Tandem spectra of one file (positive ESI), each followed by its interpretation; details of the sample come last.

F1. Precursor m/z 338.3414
55.0545 | 204 "C4H7+"
57.0702 | 696 "C4H9+"
67.0544 | 184 "C5H7+"
69.0701 | 791 "C5H9+"
71.0857 | 532 "C5H11+"
81.0701 | 639 "C6H9+"
83.0857 | 964 "C6H11+"
85.1013 | 417 "C6H13+"
86.0601 | 134 "C4H8NO+"
93.0700 | 115 "C7H9+"
95.0857 | 607 "C7H11+"
97.0650 | 263 "C6H9O+"
97.1014 | 1000 "C7H13+"
100.0758 | 303 "C5H10NO+"
107.0857 | 204 "C8H11+"
109.1014 | 434 "C8H13+"
111.0808 | 240 "C7H11O+"
111.1170 | 569 "C8H15+"
114.0916 | 409 "C6H12NO+"
121.1013 | 344 "C9H13+"
123.1173 | 250 "C9H15+"
125.0963 | 200 "C8H13O+"
125.1328 | 213 "C9H17+"
128.1070 | 263 "C7H14NO+"
135.1169 | 528 "C10H15+"
137.1327 | 140 "C10H17+"
139.1120 | 168 "C9H15O+"
142.1229 | 179 "C8H16NO+"
149.1327 | 356 "C11H17+"
163.1486 | 239 "C12H19+"
170.1540 | 90 "C10H20NO+"
177.1642 | 138 "C13H21+"
226.2176 | 93 "C14H28NO+"
303.3047 | 412 "C22H39+ (loss of H2O + NH3)"
321.3156 | 319 "C22H41O+ (loss of NH3)"
338.3421 | 624 "C22H44NO+ precursor"
Assignment: C22H44NO+; most likely C22H43NO as [M+H]+. No structure assigned. Observed at 25.0 min.

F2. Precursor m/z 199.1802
69.0701 | 40
74.0965 | 1000 "C4H12N+"
81.0701 | 36
83.0856 | 47 "C6H11+"
100.0759 | 317 "C5H10NO+ (loss of C6H13N)"
111.0443 | 34
129.0701 | 38
143.0856 | 55
144.9978 | 37
157.1014 | 50
171.1171 | 43
184.9927 | 47
199.1806 | 463 "C11H23N2O+ precursor"
Assignment: Tentatively 3-cyclohexyl-1,1-diethylurea, CCN(CC)C(=O)NC1CCCCC1 or a related isomer (C11H22N2O, [M+H]+). Class: Organic carbonic acids and derivatives. Observed at 26.5 min.
Ranked candidates for C11H22N2O [M+H]+: 3-cyclohexyl-1,1-diethylurea, CCN(CC)C(=O)NC1CCCCC1: 0.28; something else: 0.72

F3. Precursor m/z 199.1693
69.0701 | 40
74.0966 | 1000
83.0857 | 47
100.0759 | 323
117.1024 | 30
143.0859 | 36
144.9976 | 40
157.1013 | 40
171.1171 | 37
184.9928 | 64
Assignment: C12H23O2+; most likely C12H22O2 as [M+H]+. No structure assigned. Some main peaks are unassigned, so the spectrum may be mixed. Observed at 29.3 min.

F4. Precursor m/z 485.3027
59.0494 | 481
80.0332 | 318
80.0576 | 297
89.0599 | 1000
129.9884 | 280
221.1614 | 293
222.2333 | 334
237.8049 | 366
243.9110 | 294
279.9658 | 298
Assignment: Best ion formula, uncertain: C28H46KO4+. This ion alone may not settle the call. Observed at 24.4 min.

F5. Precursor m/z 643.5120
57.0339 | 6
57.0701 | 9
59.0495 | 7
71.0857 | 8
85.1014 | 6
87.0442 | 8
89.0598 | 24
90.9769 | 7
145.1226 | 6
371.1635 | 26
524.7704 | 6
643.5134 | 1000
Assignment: By mass alone: 145.1226 C8H17O2+, 89.0598 C4H9O2+, 87.0442 C4H7O2+, 85.1014 C6H13+, 71.0857 C5H11+, 59.0495 C3H7O+, 57.0701 C4H9+, 57.0339 C3H5O+. Possible markers: 89.0598 (polyethylene glycol unit). No confident formula. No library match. Observed at 24.3 min.

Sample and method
Instrument: Q Exactive HF
Preparation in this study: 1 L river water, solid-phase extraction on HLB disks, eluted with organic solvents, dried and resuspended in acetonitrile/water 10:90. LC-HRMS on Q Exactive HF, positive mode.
Material: river surface water
Method: LC-HRMS Q Exactive HF, positive mode
Setting: river, Luxembourg monitoring
Extract: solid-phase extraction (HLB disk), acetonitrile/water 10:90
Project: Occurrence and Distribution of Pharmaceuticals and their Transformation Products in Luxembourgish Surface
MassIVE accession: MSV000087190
